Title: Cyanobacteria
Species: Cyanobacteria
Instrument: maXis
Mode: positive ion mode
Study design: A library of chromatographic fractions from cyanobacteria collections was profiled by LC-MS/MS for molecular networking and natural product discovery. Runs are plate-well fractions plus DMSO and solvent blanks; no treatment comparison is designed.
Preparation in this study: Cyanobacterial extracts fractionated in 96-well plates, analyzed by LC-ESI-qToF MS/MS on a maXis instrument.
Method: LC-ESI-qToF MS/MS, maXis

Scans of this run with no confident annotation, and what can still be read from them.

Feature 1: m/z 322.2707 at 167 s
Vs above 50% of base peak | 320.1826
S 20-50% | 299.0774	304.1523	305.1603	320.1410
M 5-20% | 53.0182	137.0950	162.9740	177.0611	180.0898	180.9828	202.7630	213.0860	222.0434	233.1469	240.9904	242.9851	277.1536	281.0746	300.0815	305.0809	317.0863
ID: Ion formula probably C18H37NNaO2+. This ion alone may not settle the call.

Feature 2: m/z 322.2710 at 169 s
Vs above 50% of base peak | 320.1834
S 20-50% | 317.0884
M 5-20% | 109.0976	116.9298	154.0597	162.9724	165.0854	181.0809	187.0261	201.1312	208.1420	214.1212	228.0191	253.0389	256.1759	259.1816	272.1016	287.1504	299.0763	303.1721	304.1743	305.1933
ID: Ion formula probably C18H37NNaO2+. This ion alone may not settle the call. Some main peaks are unassigned, so the spectrum may be mixed.

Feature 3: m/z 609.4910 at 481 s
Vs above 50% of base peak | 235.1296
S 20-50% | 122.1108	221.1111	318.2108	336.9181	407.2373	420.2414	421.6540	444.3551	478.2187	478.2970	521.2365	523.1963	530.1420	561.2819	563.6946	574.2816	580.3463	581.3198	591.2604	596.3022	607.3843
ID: Ion formula probably C40H65O4+. This ion alone may not settle the call. Some main peaks are unassigned, so the spectrum may be mixed.

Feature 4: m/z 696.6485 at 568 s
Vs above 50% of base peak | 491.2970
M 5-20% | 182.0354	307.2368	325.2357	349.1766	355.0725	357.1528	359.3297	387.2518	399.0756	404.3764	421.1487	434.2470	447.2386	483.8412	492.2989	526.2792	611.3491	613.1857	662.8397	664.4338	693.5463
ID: Ion formula probably C43H86NO5+. A better scan would help confirm this. Some main peaks are unassigned, so the spectrum may be mixed.

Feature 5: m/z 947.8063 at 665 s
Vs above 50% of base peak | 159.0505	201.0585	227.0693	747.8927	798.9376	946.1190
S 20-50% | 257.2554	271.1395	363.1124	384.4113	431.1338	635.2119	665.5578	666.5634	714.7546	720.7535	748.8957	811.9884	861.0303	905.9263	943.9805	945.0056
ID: Ion formula probably C62H107O6+.

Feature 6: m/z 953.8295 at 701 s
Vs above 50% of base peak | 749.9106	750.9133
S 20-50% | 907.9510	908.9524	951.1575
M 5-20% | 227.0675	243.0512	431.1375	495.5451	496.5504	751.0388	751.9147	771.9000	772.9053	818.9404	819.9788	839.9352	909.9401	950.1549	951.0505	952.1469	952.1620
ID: Ion formula probably C60H109N2O6+. This ion alone may not settle the call. Some main peaks are unassigned, so the spectrum may be mixed.
